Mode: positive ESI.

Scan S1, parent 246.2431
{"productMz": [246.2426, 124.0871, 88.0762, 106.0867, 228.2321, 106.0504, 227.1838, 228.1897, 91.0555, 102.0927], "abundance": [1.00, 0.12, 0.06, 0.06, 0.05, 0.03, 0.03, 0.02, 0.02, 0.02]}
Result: The ion is C14H32NO2+. tR 3.7 min.

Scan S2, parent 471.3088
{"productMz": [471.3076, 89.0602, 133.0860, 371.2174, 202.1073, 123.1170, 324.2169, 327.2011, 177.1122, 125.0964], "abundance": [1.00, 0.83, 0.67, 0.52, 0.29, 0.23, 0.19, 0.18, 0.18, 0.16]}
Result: By mass alone: 125.0964 C8H13O+, 123.1170 C9H15+, 89.0602 C4H9O2+. No confident formula. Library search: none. tR 3.7 min.

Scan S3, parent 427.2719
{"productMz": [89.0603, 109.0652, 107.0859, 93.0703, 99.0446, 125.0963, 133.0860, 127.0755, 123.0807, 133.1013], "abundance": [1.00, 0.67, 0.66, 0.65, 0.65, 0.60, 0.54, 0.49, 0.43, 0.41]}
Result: By mass alone: 127.0755 C7H11O2+, 125.0963 C8H13O+, 123.0807 C8H11O+, 109.0652 C7H9O+, 107.0859 C8H11+, 99.0446 C5H7O2+, 93.0703 C7H9+, 89.0603 C4H9O2+. No confident formula. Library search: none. tR 3.7 min.

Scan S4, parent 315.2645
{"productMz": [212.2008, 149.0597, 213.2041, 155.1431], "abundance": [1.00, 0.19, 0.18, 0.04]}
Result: Tentatively 2-[3-(decanoylamino)propyl-dimethylazaniumyl]acetate, CCCCCCCCCC(=O)NCCC[N+](C)(C)CC(=O)[O-] (C17H34N2O3, [M+H]+). Confidence 0.65. tR 3.8 min.
Ranked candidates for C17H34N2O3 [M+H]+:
  2-[3-(decanoylamino)propyl-dimethylazaniumyl]acetate, CCCCCCCCCC(=O)NCCC[N+](C)(C)CC(=O)[O-] (0.65)
  none of these (0.35)
Peaks:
  149.0597 = C9H9O2+
  155.1431 = C10H19O+
  212.2008 = C13H26NO+

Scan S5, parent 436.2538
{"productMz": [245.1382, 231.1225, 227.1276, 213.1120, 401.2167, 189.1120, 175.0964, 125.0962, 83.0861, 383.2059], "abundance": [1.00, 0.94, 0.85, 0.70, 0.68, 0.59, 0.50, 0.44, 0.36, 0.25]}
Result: Tentative composition C20H38NO9+. tR 3.8 min.
Peaks:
  83.0861 = C6H11+
  125.0962 = C8H13O+
  175.0964 = C8H15O4+
  189.1120 = C9H17O4+
  213.1120 = C11H17O4+
  227.1276 = C12H19O4+
  231.1225 = C11H19O5+
  245.1382 = C12H21O5+
  383.2059 = C20H31O7+
  401.2167 = C20H33O8+

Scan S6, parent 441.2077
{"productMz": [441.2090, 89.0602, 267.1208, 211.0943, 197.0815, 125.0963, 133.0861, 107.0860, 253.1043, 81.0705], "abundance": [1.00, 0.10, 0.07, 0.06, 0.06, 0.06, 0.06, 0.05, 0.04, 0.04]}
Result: Tentative composition C20H34NaO9+. This ion alone may not settle the call. Confidence 0.64. tR 3.8 min.
Peaks:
  81.0705 = C6H9+
  89.0602 = C4H9O2+
  107.0860 = C8H11+
  125.0963 = C8H13O+
  197.0815 = C10H13O4+
  211.0943 = C9H16NaO4+
  253.1043 = C11H18NaO5+
  267.1208 = C12H20NaO5+
  441.2090 = C20H34NaO9+ (precursor)

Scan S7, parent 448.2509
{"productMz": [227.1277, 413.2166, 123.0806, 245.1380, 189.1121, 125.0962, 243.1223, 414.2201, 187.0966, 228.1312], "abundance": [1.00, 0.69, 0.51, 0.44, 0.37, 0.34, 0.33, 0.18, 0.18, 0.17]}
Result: Tentative composition C21H38NO9+. tR 3.8 min.
Peaks:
  123.0806 = C8H11O+
  125.0962 = C8H13O+
  187.0966 = C9H15O4+
  189.1121 = C9H17O4+
  227.1277 = C12H19O4+
  243.1223 = C12H19O5+
  245.1380 = C12H21O5+
  413.2166 = C21H33O8+

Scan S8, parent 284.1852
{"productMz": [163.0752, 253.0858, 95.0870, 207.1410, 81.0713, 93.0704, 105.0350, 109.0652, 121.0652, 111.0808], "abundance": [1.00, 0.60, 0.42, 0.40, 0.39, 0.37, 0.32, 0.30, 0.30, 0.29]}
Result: Likely formula C15H22O4 ([M+NH4]+, ion C15H26NO4+). tR 3.8 min.

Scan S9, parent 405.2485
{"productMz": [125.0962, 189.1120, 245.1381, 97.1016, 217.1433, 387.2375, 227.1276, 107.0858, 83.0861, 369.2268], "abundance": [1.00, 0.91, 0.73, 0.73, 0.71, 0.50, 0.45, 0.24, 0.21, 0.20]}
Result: Tentative composition C20H37O8+. tR 3.8 min.
Peaks:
  83.0861 = C6H11+
  97.1016 = C7H13+
  107.0858 = C8H11+
  125.0962 = C8H13O+
  189.1120 = C9H17O4+
  217.1433 = C11H21O4+
  227.1276 = C12H19O4+
  245.1381 = C12H21O5+
  369.2268 = C20H33O6+
  387.2375 = C20H35O7+

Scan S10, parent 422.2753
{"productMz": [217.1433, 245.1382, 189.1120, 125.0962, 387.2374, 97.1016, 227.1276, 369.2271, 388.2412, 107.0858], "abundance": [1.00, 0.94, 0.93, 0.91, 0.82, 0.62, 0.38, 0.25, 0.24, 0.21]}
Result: Tentative composition C20H40NO8+. tR 3.8 min.
Peaks:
  97.1016 = C7H13+
  107.0858 = C8H11+
  125.0962 = C8H13O+
  189.1120 = C9H17O4+
  217.1433 = C11H21O4+
  227.1276 = C12H19O4+
  245.1382 = C12H21O5+
  369.2271 = C20H33O6+
  387.2374 = C20H35O7+

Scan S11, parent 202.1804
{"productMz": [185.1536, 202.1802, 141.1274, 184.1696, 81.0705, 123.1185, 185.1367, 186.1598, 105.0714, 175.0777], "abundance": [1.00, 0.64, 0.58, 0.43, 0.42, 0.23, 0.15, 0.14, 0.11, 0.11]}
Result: Tentatively N-(2-hydroxyethyl)nonanamide, CCCCCCCCC(=O)NCCO or a related isomer (C11H23NO2, [M+H]+). Confidence 0.51. tR 3.8 min.
Ranked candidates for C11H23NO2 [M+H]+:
  N-(2-hydroxyethyl)nonanamide, CCCCCCCCC(=O)NCCO (0.41)
  2-aminoethyl nonanoate, CCCCCCCCC(=O)OCCN (0.05)
  none of these (0.54)
Peaks:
  81.0705 = C6H9+
  141.1274 = C9H17O+
  184.1696 = C11H22NO+
  185.1536 = C11H21O2+
  202.1802 = C11H24NO2+ (precursor)

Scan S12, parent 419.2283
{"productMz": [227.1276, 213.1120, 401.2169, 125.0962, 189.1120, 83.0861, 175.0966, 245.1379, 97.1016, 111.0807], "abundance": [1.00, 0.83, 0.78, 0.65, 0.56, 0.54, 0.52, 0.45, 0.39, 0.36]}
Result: Tentative composition C20H35O9+. tR 3.9 min.
Peaks:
  83.0861 = C6H11+
  97.1016 = C7H13+
  111.0807 = C7H11O+
  125.0962 = C8H13O+
  175.0966 = C8H15O4+
  189.1120 = C9H17O4+
  213.1120 = C11H17O4+
  227.1276 = C12H19O4+
  245.1379 = C12H21O5+
  401.2169 = C20H33O8+

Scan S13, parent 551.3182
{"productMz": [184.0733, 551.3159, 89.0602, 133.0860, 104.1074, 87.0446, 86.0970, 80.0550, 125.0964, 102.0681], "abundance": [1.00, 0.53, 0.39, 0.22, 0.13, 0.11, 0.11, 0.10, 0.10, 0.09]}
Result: By mass alone: 125.0964 C8H13O+, 104.1074 C5H14NO+, 89.0602 C4H9O2+, 87.0446 C4H7O2+, 86.0970 C5H12N+. No confident formula. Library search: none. tR 3.9 min.

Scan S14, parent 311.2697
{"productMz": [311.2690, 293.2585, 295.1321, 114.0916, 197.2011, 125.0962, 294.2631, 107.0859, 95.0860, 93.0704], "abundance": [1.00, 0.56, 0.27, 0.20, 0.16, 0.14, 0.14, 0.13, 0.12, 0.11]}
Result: Tentative composition C18H35N2O2+. This scan alone may not settle the call. Confidence 0.68. tR 3.9 min.
Ranked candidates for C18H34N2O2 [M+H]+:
  1,8-diazacycloicosane-2,9-dione, O=C1CCCCCCCCCCCNC(=O)CCCCCN1 (0.20)
  none of these (0.80)
Peaks:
  93.0704 = C7H9+
  95.0860 = C7H11+
  107.0859 = C8H11+
  114.0916 = C6H12NO+
  125.0962 = C8H13O+
  197.2011 = C12H25N2+
  293.2585 = C18H33N2O+
  311.2690 = C18H35N2O2+ (precursor)

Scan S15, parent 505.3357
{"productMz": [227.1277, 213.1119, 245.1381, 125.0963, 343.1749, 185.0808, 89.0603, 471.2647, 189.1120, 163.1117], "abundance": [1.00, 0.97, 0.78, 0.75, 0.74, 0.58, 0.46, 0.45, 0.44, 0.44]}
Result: By mass alone: 125.0963 C8H13O+, 89.0603 C4H9O2+. No confident formula. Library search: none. tR 3.9 min.

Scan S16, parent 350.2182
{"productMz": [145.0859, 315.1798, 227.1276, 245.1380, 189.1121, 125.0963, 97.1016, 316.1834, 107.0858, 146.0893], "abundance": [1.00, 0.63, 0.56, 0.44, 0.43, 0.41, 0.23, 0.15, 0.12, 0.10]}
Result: Tentative composition C16H32NO7+. tR 3.9 min.
Peaks:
  97.1016 = C7H13+
  107.0858 = C8H11+
  125.0963 = C8H13O+
  145.0859 = C7H13O3+
  189.1121 = C9H17O4+
  245.1380 = C12H21O5+
  315.1798 = C16H27O6+

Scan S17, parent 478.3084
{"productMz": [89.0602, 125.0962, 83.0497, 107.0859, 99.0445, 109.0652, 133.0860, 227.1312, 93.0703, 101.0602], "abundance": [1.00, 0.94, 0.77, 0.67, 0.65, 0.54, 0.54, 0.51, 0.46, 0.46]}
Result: By mass alone: 125.0962 C8H13O+, 109.0652 C7H9O+, 107.0859 C8H11+, 101.0602 C5H9O2+, 99.0445 C5H7O2+, 93.0703 C7H9+, 89.0602 C4H9O2+, 83.0497 C5H7O+. No confident formula. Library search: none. tR 3.9 min.

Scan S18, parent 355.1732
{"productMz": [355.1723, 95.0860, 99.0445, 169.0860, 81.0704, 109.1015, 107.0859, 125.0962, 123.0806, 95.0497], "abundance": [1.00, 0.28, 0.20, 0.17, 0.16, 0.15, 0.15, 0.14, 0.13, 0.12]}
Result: Tentative composition C16H28NaO7+. tR 3.9 min.
Peaks:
  81.0704 = C6H9+
  95.0497 = C6H7O+
  95.0860 = C7H11+
  99.0445 = C5H7O2+
  107.0859 = C8H11+
  109.1015 = C8H13+
  123.0806 = C8H11O+
  125.0962 = C8H13O+
  169.0860 = C9H13O3+
  355.1723 = C16H28NaO7+ (precursor)

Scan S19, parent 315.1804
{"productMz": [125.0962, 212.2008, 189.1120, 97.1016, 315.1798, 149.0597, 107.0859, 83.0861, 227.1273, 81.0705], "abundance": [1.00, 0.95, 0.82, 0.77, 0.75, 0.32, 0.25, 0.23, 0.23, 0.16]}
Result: By mass alone: 125.0962 C8H13O+, 107.0859 C8H11+, 97.1016 C7H13+, 83.0861 C6H11+, 81.0705 C6H9+. No confident formula. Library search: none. tR 3.9 min.

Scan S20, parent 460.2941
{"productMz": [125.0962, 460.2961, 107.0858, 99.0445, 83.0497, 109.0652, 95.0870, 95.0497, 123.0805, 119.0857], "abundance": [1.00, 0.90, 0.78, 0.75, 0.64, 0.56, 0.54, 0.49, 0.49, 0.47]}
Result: By mass alone: 125.0962 C8H13O+, 123.0805 C8H11O+, 119.0857 C9H11+, 109.0652 C7H9O+, 107.0858 C8H11+, 99.0445 C5H7O2+, 95.0497 C6H7O+, 83.0497 C5H7O+. No confident formula. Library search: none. tR 3.9 min.

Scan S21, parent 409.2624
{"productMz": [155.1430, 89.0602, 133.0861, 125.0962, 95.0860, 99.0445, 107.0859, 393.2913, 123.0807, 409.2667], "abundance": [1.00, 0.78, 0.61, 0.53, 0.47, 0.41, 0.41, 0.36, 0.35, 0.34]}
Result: By mass alone: 125.0962 C8H13O+, 123.0807 C8H11O+, 107.0859 C8H11+, 99.0445 C5H7O2+, 95.0860 C7H11+, 89.0602 C4H9O2+. Ranked ion formulas (unconfirmed): C20H41O6S+ 0.33. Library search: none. tR 3.9 min.

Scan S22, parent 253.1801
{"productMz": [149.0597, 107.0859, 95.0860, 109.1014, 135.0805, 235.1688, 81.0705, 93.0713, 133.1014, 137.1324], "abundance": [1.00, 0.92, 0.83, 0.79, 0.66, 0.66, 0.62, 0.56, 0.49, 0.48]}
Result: Likely formula C15H24O3 ([M+H]+, ion C15H25O3+). Confidence 0.94. tR 4.0 min.
Peaks:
  81.0705 = C6H9+
  95.0860 = C7H11+
  107.0859 = C8H11+
  109.1014 = C8H13+
  135.0805 = C9H11O+
  137.1324 = C10H17+
  235.1688 = C15H23O2+

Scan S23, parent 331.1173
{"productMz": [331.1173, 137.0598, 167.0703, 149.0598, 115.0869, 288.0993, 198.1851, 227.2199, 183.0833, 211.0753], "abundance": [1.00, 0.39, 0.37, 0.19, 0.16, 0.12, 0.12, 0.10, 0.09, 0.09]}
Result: Likely formula C18H18O6 ([M+H]+, ion C18H19O6+). Confidence 0.78. tR 4.0 min.
Peaks:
  137.0598 = C8H9O2+
  149.0598 = C9H9O2+
  167.0703 = C9H11O3+
  211.0753 = C14H11O2+
  288.0993 = C16H16O5+•
  331.1173 = C18H19O6+ (precursor)

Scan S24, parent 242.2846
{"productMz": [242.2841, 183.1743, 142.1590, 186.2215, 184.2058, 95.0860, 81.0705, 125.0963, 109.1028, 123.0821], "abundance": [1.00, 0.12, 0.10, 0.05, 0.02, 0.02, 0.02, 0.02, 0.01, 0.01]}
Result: The ion is C16H36N+. tR 4.0 min.

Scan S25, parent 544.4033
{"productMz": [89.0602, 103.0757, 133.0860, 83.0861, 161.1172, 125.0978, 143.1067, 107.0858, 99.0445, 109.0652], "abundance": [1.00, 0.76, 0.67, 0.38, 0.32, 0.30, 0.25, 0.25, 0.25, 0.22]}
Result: Tentative composition C26H58NO10+. This spectrum alone may not be enough to confirm it. Confidence 0.67. tR 4.0 min.
Peaks:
  83.0861 = C6H11+
  89.0602 = C4H9O2+
  99.0445 = C5H7O2+
  103.0757 = C5H11O2+
  107.0858 = C8H11+
  109.0652 = C7H9O+
  143.1067 = C8H15O2+
  161.1172 = C8H17O3+

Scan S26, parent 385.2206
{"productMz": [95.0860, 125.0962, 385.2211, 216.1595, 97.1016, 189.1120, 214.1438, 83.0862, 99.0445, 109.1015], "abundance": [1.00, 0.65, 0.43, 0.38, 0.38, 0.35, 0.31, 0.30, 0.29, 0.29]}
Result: Tentative composition C20H33O7+. This ion alone may not settle the call. Confidence 0.56. tR 4.0 min.
Peaks:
  83.0862 = C6H11+
  95.0860 = C7H11+
  97.1016 = C7H13+
  99.0445 = C5H7O2+
  109.1015 = C8H13+
  125.0962 = C8H13O+
  189.1120 = C9H17O4+
  385.2211 = C20H33O7+ (precursor)

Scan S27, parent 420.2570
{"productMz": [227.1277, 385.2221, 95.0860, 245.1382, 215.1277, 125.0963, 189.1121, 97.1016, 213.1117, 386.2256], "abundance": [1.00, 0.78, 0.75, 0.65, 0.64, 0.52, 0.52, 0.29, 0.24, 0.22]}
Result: Tentative composition C20H38NO8+. tR 4.0 min.
Peaks:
  95.0860 = C7H11+
  97.1016 = C7H13+
  125.0963 = C8H13O+
  189.1121 = C9H17O4+
  213.1117 = C11H17O4+
  215.1277 = C11H19O4+
  227.1277 = C12H19O4+
  245.1382 = C12H21O5+
  385.2221 = C20H33O7+

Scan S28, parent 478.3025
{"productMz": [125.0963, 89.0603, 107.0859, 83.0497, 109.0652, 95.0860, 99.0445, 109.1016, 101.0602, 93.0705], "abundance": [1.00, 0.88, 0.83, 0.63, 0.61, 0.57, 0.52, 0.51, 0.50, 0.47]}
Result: Tentative composition C23H44NO9+. This scan alone may not settle the call. Confidence 0.88. tR 4.0 min.
Peaks:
  83.0497 = C5H7O+
  89.0603 = C4H9O2+
  93.0705 = C7H9+
  95.0860 = C7H11+
  99.0445 = C5H7O2+
  101.0602 = C5H9O2+
  107.0859 = C8H11+
  109.0652 = C7H9O+
  109.1016 = C8H13+
  125.0963 = C8H13O+

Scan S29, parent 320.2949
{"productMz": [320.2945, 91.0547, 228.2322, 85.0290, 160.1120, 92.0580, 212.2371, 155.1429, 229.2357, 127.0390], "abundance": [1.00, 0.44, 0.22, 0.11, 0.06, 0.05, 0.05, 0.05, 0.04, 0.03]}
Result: Likely formula C21H38NO ([M]+, ion C21H38NO+). Likely class: Benzene and substituted derivatives. Confidence 0.81. tR 4.0 min.
Ranked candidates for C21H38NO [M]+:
  benzyl-(2-hydroxydodecyl)-dimethylazanium, CCCCCCCCCCC(O)C[N+](C)(C)Cc1ccccc1 (0.09)
  benzyl-(12-hydroxydodecyl)-dimethylazanium, C[N+](C)(CCCCCCCCCCCCO)Cc1ccccc1 (0.05)
  none of these (0.86)
Peaks:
  91.0547 = C7H7+
  155.1429 = C10H19O+
  160.1120 = C11H14N+
  212.2371 = C14H30N+
  228.2322 = C14H30NO+
  320.2945 = C21H38NO+ (precursor)

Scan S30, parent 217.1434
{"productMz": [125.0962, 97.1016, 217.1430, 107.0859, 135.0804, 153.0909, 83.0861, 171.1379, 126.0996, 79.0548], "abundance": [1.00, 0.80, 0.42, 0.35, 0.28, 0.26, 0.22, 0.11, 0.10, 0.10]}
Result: Tentatively azelaic acid monoethyl ester, CCOC(=O)CCCCCCCC(=O)O (C11H20O4, [M+H]+). Confidence 0.55. tR 4.0 min.
Ranked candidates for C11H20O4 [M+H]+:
  azelaic acid monoethyl ester, CCOC(=O)CCCCCCCC(=O)O (0.55)
  Undecanedioic acid, O=C(O)CCCCCCCCCC(=O)O (0.03)
  none of these (0.42)
Peaks:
  79.0548 = C6H7+
  83.0861 = C6H11+
  97.1016 = C7H13+
  107.0859 = C8H11+
  125.0962 = C8H13O+
  135.0804 = C9H11O+
  153.0909 = C9H13O2+
  171.1379 = C10H19O2+
  217.1430 = C11H21O4+ (precursor)

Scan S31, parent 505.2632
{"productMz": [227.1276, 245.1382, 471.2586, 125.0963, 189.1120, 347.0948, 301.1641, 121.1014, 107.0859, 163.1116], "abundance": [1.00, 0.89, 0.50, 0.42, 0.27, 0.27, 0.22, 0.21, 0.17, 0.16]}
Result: Ranked ion formulas (unconfirmed): C24H41O11+ 0.72. The first would be C24H40O11 as [M+H]+. Assuming C24H41O11+: fragments: 301.1641 C15H25O6+, 245.1382 C12H21O5+, 227.1276 C12H19O4+, 189.1120 C9H17O4+, 163.1116 C11H15O+, 125.0963 C8H13O+, 121.1014 C9H13+, 107.0859 C8H11+. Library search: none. tR 4.0 min.

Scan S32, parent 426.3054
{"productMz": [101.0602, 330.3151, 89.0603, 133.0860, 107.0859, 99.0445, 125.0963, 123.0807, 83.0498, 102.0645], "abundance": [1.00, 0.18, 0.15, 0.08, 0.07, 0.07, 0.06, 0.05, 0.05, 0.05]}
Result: By mass alone: 125.0963 C8H13O+, 123.0807 C8H11O+, 107.0859 C8H11+, 101.0602 C5H9O2+, 99.0445 C5H7O2+, 89.0603 C4H9O2+, 83.0498 C5H7O+. Ranked ion formulas (unconfirmed): C20H44NO8+ 0.31. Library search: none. tR 4.0 min.

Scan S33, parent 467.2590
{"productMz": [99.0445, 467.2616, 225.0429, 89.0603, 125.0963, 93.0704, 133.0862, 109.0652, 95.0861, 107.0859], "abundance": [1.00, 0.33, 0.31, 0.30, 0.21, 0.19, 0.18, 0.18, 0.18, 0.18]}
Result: By mass alone: 125.0963 C8H13O+, 109.0652 C7H9O+, 107.0859 C8H11+, 99.0445 C5H7O2+, 95.0861 C7H11+, 93.0704 C7H9+, 89.0603 C4H9O2+. No confident formula. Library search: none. tR 4.1 min.

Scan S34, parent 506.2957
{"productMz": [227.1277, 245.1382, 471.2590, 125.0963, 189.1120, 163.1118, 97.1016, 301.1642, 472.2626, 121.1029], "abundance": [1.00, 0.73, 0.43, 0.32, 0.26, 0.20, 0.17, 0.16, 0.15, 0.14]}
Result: Tentative composition C24H44NO10+. Confidence 0.88. tR 4.1 min.
Peaks:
  97.1016 = C7H13+
  125.0963 = C8H13O+
  163.1118 = C11H15O+
  189.1120 = C9H17O4+
  227.1277 = C12H19O4+
  245.1382 = C12H21O5+
  301.1642 = C15H25O6+
  471.2590 = C24H39O9+

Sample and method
Source given for the study: environmental samples
Instrument: Q-Exactive
Preparation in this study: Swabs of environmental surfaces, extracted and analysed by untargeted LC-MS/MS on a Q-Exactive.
Setting: human habitat
Material: environmental swab
Project: MS Human Habitat Group 2
